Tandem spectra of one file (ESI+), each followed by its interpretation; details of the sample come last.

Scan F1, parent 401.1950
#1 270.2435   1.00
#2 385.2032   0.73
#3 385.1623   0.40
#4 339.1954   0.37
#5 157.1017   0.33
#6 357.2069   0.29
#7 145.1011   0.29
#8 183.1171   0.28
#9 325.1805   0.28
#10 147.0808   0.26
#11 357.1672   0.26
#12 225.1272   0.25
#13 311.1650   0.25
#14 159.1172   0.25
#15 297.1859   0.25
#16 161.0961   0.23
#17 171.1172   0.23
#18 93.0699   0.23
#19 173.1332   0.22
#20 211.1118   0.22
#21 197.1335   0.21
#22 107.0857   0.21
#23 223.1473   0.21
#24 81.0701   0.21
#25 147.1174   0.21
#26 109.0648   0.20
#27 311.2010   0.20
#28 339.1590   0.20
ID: C23H29O6+; most likely C23H28O6 as [M+H]+. No structure assigned. A better scan would help confirm this. Confidence 0.76. tR 493 s.
Ranked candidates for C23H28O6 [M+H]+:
CC12CCC(=O)C=C1CC(C(=O)O)C1C3CCC4(CCC(=O)O4)C3(C)CC3OC312: 0.32
CC12CC3OC34C(C3CC5(CC(=O)CCC54C)OC3=O)C1CCC21CCC(=O)O1: 0.10
CC12CCC(=O)C=C1CC(C(=O)O)C1C2C(=O)CC2(C)C1CCC21CCC(=O)O1: 0.08
CC12CCC(=O)C=C1C(O)C1C(=O)OC23CCC2(C)C(CCC24CCC(=O)O4)C13: 0.04
something else: 0.46
Peaks:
357.2069 C22H29O4+ (loss of CO2)
339.1954 C22H27O3+ (loss of CH2O3)
339.1590 C21H23O4+ (loss of C2H6O2)
325.1805 C21H25O3+ (loss of C2H4O3)
311.2010 C21H27O2+ (loss of C2H2O4)
311.1650 C20H23O3+ (loss of C3H6O3)
297.1859 C20H25O2+
225.1272 C16H17O+
211.1118 C15H15O+
197.1335 C15H17+
183.1171 C14H15+
173.1332 C13H17+
171.1172 C13H15+
161.0961 C11H13O+
159.1172 C12H15+
157.1017 C12H13+
147.1174 C11H15+
147.0808 C10H11O+
145.1011 C11H13+
109.0648 C7H9O+
107.0857 C8H11+
93.0699 C7H9+
81.0701 C6H9+

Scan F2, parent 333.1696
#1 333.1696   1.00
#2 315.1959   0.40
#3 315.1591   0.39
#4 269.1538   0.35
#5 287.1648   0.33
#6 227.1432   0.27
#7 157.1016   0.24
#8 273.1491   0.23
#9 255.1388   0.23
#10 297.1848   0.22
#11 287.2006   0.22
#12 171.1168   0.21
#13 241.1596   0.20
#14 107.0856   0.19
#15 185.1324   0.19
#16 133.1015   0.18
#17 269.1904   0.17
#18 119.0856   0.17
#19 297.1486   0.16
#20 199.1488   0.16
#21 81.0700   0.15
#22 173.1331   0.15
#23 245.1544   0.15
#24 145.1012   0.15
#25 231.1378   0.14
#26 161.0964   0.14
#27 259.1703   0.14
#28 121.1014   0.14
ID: Ion formula C19H25O5+; adduct and structure open. Confidence 1.00. tR 493 s.
Peaks:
333.1696 C19H25O5+ (precursor)
315.1591 C19H23O4+ (loss of H2O)
297.1486 C19H21O3+ (loss of 2 H2O)
287.1648 C18H23O3+ (loss of CH2O2)
273.1491 C17H21O3+ (loss of C2H4O2)
269.1538 C18H21O2+ (loss of CH2O2 + H2O)
259.1703 C17H23O2+ (loss of C2H2O3)
255.1388 C17H19O2+ (loss of C2H6O3)
245.1544 C16H21O2+ (loss of C3H4O3)
241.1596 C17H21O+ (loss of C2H4O4)
231.1378 C15H19O2+
227.1432 C16H19O+
199.1488 C15H19+
185.1324 C14H17+
173.1331 C13H17+
171.1168 C13H15+
161.0964 C11H13O+
157.1016 C12H13+
145.1012 C11H13+
133.1015 C10H13+
121.1014 C9H13+
119.0856 C9H11+
107.0856 C8H11+
81.0700 C6H9+

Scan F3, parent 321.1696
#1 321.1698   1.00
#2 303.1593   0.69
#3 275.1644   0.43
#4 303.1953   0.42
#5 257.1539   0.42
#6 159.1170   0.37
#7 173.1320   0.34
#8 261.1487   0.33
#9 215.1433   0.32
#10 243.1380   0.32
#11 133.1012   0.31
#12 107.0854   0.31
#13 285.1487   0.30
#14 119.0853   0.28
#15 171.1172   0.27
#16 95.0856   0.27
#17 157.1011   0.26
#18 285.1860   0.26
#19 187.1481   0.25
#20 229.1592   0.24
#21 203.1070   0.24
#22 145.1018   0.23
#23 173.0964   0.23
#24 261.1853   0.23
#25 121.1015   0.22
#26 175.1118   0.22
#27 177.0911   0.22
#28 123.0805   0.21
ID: C18H25O5+; most likely C18H24O5 as [M+H]+. No structure assigned. Confidence 0.87. tR 496 s.
Peaks:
321.1698 C18H25O5+ (precursor)
303.1593 C18H23O4+ (loss of H2O)
285.1487 C18H21O3+ (loss of 2 H2O)
275.1644 C17H23O3+ (loss of CH2O2)
261.1487 C16H21O3+ (loss of C2H4O2)
257.1539 C17H21O2+ (loss of CH2O2 + H2O)
243.1380 C16H19O2+ (loss of C2H6O3)
229.1592 C16H21O+ (loss of C2H4O4)
215.1433 C15H19O+
203.1070 C13H15O2+
187.1481 C14H19+
177.0911 C11H13O2+
175.1118 C12H15O+
173.1320 C13H17+
173.0964 C12H13O+
171.1172 C13H15+
159.1170 C12H15+
157.1011 C12H13+
145.1018 C11H13+
133.1012 C10H13+
123.0805 C8H11O+
121.1015 C9H13+
119.0853 C9H11+
107.0854 C8H11+
95.0856 C7H11+

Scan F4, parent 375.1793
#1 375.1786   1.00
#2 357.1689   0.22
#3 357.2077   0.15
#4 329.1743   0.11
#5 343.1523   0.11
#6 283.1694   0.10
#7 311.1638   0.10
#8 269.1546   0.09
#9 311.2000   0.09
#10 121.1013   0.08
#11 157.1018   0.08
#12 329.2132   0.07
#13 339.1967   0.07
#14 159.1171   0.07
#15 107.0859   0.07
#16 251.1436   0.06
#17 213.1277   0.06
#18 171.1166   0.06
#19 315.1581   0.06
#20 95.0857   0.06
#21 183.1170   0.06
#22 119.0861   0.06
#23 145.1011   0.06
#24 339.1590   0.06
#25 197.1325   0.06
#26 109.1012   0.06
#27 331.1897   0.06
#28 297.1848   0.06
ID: Ion formula C21H27O6+; adduct and structure open. A better scan would help confirm this. Confidence 0.96. tR 497 s.
Peaks:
375.1786 C21H27O6+ (precursor)
339.1590 C21H23O4+ (loss of 2 H2O)
331.1897 C20H27O4+ (loss of CO2)
329.1743 C20H25O4+ (loss of CH2O2)
311.1638 C20H23O3+ (loss of CH2O2 + H2O)
297.1848 C20H25O2+ (loss of CH2O4)
283.1694 C19H23O2+ (loss of C2H4O4)
269.1546 C18H21O2+
251.1436 C18H19O+
213.1277 C15H17O+
197.1325 C15H17+
183.1170 C14H15+
171.1166 C13H15+
159.1171 C12H15+
157.1018 C12H13+
145.1011 C11H13+
121.1013 C9H13+
119.0861 C9H11+
109.1012 C8H13+
107.0859 C8H11+
95.0857 C7H11+

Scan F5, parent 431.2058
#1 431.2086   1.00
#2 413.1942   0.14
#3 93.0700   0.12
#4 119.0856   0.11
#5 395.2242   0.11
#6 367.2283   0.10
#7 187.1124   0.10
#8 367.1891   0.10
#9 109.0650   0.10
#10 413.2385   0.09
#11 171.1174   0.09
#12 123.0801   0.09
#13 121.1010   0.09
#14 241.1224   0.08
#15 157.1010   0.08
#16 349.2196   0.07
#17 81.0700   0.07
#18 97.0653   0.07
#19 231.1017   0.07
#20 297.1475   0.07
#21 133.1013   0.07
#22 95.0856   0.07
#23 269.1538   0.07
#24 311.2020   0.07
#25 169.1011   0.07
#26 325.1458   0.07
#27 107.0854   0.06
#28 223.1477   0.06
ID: Ion formula probably C24H31O7+. Confidence 0.52. tR 501 s.
Peaks:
431.2086 C24H31O7+ (precursor)
269.1538 C18H21O2+
241.1224 C16H17O2+
231.1017 C14H15O3+
223.1477 C17H19+
187.1124 C13H15O+
171.1174 C13H15+
169.1011 C13H13+
157.1010 C12H13+
133.1013 C10H13+
123.0801 C8H11O+
121.1010 C9H13+
119.0856 C9H11+
109.0650 C7H9O+
107.0854 C8H11+
97.0653 C6H9O+
95.0856 C7H11+
93.0700 C7H9+
81.0700 C6H9+

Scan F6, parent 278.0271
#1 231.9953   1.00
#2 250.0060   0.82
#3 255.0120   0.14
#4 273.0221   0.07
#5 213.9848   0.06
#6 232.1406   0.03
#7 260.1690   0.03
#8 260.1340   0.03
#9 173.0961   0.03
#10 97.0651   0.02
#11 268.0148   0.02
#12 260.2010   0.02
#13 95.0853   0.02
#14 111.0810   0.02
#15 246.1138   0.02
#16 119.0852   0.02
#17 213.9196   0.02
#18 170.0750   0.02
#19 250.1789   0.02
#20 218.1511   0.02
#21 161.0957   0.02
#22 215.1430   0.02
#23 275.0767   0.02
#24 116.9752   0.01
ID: Reads as metal adduct ion. Confidence 0.59. tR 506 s.

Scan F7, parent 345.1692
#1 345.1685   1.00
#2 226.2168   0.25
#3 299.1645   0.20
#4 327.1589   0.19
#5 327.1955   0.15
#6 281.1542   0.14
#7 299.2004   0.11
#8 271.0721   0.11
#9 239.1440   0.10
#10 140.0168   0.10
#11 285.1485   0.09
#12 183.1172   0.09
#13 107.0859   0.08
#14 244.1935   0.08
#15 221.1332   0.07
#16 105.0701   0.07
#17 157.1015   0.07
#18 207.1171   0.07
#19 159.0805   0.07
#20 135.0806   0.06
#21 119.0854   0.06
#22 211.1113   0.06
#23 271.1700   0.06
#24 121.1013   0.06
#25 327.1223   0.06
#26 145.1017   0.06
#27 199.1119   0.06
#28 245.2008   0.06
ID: Ion formula C20H25O5+; adduct and structure open. Confidence 0.91. tR 508 s.
Peaks:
345.1685 C20H25O5+ (precursor)
327.1589 C20H23O4+ (loss of H2O)
299.1645 C19H23O3+ (loss of CH2O2)
285.1485 C18H21O3+ (loss of C2H4O2)
281.1542 C19H21O2+ (loss of CH2O2 + H2O)
271.1700 C18H23O2+ (loss of C2H2O3)
239.1440 C17H19O+
221.1332 C17H17+
211.1113 C15H15O+
207.1171 C16H15+
199.1119 C14H15O+
183.1172 C14H15+
159.0805 C11H11O+
157.1015 C12H13+
145.1017 C11H13+
135.0806 C9H11O+
121.1013 C9H13+
119.0854 C9H11+
107.0859 C8H11+
105.0701 C8H9+

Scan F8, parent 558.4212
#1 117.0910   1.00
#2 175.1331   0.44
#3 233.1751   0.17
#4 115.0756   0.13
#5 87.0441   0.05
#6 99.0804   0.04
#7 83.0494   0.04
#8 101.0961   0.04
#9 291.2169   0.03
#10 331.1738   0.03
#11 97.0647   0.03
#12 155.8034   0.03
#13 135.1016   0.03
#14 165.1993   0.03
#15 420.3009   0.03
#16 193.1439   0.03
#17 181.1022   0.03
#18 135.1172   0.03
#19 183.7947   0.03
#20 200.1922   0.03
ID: [M+NH4]+ of C27H56O10; best candidate, uncertain: PPG (9), CC(O)COC(C)COC(C)COC(C)COC(C)COC(C)COC(C)COC(C)COC(C)CO. Class: Organooxygen compounds. Confidence 0.66. tR 509 s.
Ranked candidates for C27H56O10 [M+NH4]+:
PPG (9), CC(O)COC(C)COC(C)COC(C)COC(C)COC(C)COC(C)COC(C)COC(C)CO: 0.66
something else: 0.34
Peaks:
233.1751 C12H25O4+
175.1331 C9H19O3+
117.0910 C6H13O2+
115.0756 C6H11O2+
99.0804 C6H11O+
87.0441 C4H7O2+
83.0494 C5H7O+

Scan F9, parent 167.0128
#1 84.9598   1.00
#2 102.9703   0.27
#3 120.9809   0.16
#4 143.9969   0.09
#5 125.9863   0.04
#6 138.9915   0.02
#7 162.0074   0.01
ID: Reads as inorganic or metal-containing ion. Confidence 0.80. tR 511 s.

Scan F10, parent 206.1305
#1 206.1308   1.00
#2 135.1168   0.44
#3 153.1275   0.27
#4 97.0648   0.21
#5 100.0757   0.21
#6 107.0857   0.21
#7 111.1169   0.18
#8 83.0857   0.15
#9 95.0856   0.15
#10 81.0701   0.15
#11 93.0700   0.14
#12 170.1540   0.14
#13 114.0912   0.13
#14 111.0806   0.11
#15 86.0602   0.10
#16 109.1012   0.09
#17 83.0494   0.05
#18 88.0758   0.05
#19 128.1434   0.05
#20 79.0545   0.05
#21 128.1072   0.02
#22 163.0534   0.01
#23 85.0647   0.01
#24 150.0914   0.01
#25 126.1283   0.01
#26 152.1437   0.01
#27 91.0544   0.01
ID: Ion formula probably C10H21ClNO+. Confidence 0.80. tR 514 s.
Peaks:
206.1308 C10H21ClNO+ (precursor)
170.1540 C10H20NO+ (loss of HCl)
128.1434 C8H18N+ (loss of C2H3ClO)
128.1072 C7H14NO+ (loss of C3H7Cl)
114.0912 C6H12NO+ (loss of C4H9Cl)
111.1169 C8H15+ (loss of C2H6ClNO)
111.0806 C7H11O+ (loss of C3H10ClN)
109.1012 C8H13+ (loss of C2H8ClNO)
107.0857 C8H11+ (loss of C2H10ClNO)
100.0757 C5H10NO+
97.0648 C6H9O+
95.0856 C7H11+
93.0700 C7H9+
88.0758 C4H10NO+
86.0602 C4H8NO+
83.0857 C6H11+
83.0494 C5H7O+
81.0701 C6H9+
79.0545 C6H7+

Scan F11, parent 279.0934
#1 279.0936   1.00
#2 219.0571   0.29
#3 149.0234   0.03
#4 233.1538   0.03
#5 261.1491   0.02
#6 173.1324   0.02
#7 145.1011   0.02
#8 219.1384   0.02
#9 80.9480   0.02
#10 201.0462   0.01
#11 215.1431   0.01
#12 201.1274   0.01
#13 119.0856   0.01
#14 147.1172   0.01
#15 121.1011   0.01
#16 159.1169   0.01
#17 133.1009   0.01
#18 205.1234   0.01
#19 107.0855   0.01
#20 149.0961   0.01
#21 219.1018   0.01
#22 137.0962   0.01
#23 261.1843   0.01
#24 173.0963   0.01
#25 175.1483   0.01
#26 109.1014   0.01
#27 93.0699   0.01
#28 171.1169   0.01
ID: Ion formula C18H16OP+; adduct and structure open. tR 518 s.

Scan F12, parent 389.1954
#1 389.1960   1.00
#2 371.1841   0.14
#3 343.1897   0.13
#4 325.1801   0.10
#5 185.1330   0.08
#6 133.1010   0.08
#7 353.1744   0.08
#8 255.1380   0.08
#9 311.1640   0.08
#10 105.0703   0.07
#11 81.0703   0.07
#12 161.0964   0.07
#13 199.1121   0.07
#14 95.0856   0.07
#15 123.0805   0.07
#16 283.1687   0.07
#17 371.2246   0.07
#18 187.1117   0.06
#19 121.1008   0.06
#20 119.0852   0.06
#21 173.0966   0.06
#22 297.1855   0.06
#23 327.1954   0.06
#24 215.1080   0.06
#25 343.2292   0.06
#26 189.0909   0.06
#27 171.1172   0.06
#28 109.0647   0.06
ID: Ion formula C22H29O6+; adduct and structure open. Confidence 0.96. tR 521 s.
Peaks:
389.1960 C22H29O6+ (precursor)
353.1744 C22H25O4+ (loss of 2 H2O)
343.1897 C21H27O4+ (loss of CH2O2)
327.1954 C21H27O3+ (loss of CH2O3)
325.1801 C21H25O3+ (loss of CH2O2 + H2O)
311.1640 C20H23O3+ (loss of C2H6O3)
297.1855 C20H25O2+ (loss of C2H4O4)
283.1687 C19H23O2+
255.1380 C17H19O2+
199.1121 C14H15O+
189.0909 C12H13O2+
187.1117 C13H15O+
185.1330 C14H17+
173.0966 C12H13O+
171.1172 C13H15+
161.0964 C11H13O+
133.1010 C10H13+
123.0805 C8H11O+
121.1008 C9H13+
119.0852 C9H11+
109.0647 C7H9O+
105.0703 C8H9+
95.0856 C7H11+
81.0703 C6H9+

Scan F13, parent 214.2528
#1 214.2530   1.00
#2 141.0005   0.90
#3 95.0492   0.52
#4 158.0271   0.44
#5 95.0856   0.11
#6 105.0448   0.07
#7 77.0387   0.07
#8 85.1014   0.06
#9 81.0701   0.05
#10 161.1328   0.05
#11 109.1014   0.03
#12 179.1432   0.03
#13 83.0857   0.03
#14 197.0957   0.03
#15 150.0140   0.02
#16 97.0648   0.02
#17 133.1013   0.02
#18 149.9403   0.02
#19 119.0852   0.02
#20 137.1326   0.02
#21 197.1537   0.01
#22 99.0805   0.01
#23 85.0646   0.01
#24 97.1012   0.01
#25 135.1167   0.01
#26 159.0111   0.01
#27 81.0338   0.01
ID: Ion formula probably C14H32N+. Some main peaks are unassigned, so the spectrum may be mixed. tR 523 s.

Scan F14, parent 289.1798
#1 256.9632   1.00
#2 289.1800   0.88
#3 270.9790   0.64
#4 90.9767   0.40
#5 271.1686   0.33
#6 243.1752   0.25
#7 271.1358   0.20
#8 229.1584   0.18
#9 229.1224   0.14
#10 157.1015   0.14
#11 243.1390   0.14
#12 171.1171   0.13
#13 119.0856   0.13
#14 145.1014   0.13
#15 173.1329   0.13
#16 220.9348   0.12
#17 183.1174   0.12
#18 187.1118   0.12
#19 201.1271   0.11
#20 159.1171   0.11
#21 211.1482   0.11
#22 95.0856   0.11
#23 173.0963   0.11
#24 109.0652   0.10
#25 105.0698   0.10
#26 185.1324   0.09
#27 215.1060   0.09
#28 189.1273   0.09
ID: Ion formula C18H25O3+; adduct and structure open. Confidence 1.00. tR 527 s.
Peaks:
289.1800 C18H25O3+ (precursor)
271.1686 C18H23O2+ (loss of H2O)
243.1752 C17H23O+ (loss of CH2O2)
243.1390 C16H19O2+ (loss of C2H6O)
229.1584 C16H21O+ (loss of C2H4O2)
229.1224 C15H17O2+ (loss of C3H8O)
215.1060 C14H15O2+ (loss of C4H10O)
211.1482 C16H19+ (loss of C2H6O3)
201.1271 C14H17O+ (loss of C4H8O2)
189.1273 C13H17O+
187.1118 C13H15O+
185.1324 C14H17+
183.1174 C14H15+
173.1329 C13H17+
173.0963 C12H13O+
171.1171 C13H15+
159.1171 C12H15+
157.1015 C12H13+
145.1014 C11H13+
119.0856 C9H11+
109.0652 C7H9O+
105.0698 C8H9+
95.0856 C7H11+

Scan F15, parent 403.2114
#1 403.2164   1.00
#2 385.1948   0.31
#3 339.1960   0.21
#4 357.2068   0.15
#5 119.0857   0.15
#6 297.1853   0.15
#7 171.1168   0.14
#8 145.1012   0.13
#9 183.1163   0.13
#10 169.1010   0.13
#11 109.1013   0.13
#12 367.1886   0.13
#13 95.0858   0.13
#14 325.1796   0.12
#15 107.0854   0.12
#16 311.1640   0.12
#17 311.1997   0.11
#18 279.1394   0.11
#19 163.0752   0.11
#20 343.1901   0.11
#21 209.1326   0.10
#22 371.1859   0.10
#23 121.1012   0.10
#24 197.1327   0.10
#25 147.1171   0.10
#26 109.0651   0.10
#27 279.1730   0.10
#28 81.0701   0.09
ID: Neutral losses: CH4O to 371.1859, CH2O2 to 357.2068, C2H4O2 to 343.1901, CH2O2 + H2O to 339.1960. By mass alone: 171.1168 C13H15+, 169.1010 C13H13+, 147.1171 C11H15+, 145.1012 C11H13+, 121.1012 C9H13+, 119.0857 C9H11+, 109.1013 C8H13+, 109.0651 C7H9O+, 107.0854 C8H11+, 95.0858 C7H11+, 81.0701 C6H9+. Formula: undetermined. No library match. tR 530 s.

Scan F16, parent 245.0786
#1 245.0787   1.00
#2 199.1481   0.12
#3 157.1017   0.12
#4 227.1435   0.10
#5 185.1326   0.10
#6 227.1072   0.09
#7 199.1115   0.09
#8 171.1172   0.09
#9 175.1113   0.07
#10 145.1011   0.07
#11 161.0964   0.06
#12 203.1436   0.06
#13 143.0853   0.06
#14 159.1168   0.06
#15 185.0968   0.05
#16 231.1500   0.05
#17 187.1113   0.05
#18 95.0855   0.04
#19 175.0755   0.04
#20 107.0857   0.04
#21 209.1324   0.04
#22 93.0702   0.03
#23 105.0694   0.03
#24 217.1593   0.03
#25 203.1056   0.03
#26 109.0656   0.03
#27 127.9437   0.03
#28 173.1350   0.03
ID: C12H14NaO4+; most likely C12H14O4 as [M+Na]+. No structure assigned. tR 535 s.

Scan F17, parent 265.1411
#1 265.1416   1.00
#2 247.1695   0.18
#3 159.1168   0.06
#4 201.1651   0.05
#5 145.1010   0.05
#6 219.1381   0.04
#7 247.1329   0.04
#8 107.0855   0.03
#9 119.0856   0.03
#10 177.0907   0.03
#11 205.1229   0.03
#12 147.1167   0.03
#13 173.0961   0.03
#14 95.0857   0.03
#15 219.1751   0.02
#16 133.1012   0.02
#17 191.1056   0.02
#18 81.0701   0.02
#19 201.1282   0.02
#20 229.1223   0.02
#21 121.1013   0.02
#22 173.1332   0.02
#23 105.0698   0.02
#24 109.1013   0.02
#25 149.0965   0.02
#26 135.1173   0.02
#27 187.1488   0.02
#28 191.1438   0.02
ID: Ion formula probably C13H22NaO4+. Confidence 0.68. tR 536 s.
Peaks:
265.1416 C13H22NaO4+ (precursor)
205.1229 C13H17O2+ (loss of H5NaO2)
191.1438 C13H19O+ (loss of H3NaO3)
177.0907 C11H13O2+ (loss of C2H9NaO2)
173.1332 C13H17+ (loss of H5NaO4)
173.0961 C12H13O+ (loss of CH9NaO3)
159.1168 C12H15+
149.0965 C10H13O+
147.1167 C11H15+
145.1010 C11H13+
135.1173 C10H15+
133.1012 C10H13+
121.1013 C9H13+
119.0856 C9H11+
109.1013 C8H13+
107.0855 C8H11+
105.0698 C8H9+
95.0857 C7H11+
81.0701 C6H9+

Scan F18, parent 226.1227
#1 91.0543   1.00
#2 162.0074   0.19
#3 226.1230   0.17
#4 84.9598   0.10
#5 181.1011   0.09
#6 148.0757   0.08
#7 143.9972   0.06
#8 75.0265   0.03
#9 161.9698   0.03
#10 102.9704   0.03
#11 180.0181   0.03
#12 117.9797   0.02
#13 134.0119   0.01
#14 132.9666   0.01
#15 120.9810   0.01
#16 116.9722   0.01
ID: Ion formula probably C15H16NO+. Confidence 0.82. tR 543 s.
Peaks:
226.1230 C15H16NO+ (precursor)
181.1011 C14H13+ (loss of CH3NO)
148.0757 C9H10NO+ (loss of C6H6)
91.0543 C7H7+

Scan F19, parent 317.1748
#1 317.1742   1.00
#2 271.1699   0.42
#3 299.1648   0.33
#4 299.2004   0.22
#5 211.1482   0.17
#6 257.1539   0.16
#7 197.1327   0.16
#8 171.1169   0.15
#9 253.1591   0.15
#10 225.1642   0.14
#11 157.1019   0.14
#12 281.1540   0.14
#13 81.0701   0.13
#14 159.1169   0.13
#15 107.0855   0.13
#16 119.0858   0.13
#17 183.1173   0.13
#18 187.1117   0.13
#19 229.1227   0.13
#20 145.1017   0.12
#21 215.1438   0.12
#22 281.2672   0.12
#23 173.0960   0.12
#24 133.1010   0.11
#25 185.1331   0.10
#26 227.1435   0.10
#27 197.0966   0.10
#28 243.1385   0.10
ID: C19H25O4+; most likely C19H24O4 as [M+H]+. No structure assigned. Confidence 0.73. tR 546 s.
Peaks:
317.1742 C19H25O4+ (precursor)
299.1648 C19H23O3+ (loss of H2O)
281.1540 C19H21O2+ (loss of 2 H2O)
271.1699 C18H23O2+ (loss of CH2O2)
257.1539 C17H21O2+ (loss of C2H4O2)
253.1591 C18H21O+ (loss of CH2O2 + H2O)
243.1385 C16H19O2+ (loss of C3H6O2)
229.1227 C15H17O2+ (loss of C4H8O2)
227.1435 C16H19O+ (loss of C3H6O3)
225.1642 C17H21+ (loss of C2H4O4)
215.1438 C15H19O+
211.1482 C16H19+
197.1327 C15H17+
197.0966 C14H13O+
187.1117 C13H15O+
185.1331 C14H17+
183.1173 C14H15+
173.0960 C12H13O+
171.1169 C13H15+
159.1169 C12H15+
157.1019 C12H13+
145.1017 C11H13+
133.1010 C10H13+
119.0858 C9H11+
107.0855 C8H11+
81.0701 C6H9+

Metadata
Source given for the study: environmental samples
Acquired on: Q Exactive
Extract: solid phase extraction (PPL), methanol
Material: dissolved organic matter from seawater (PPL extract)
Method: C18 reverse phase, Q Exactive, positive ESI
Project: Lab ETNP 2017 and 2018
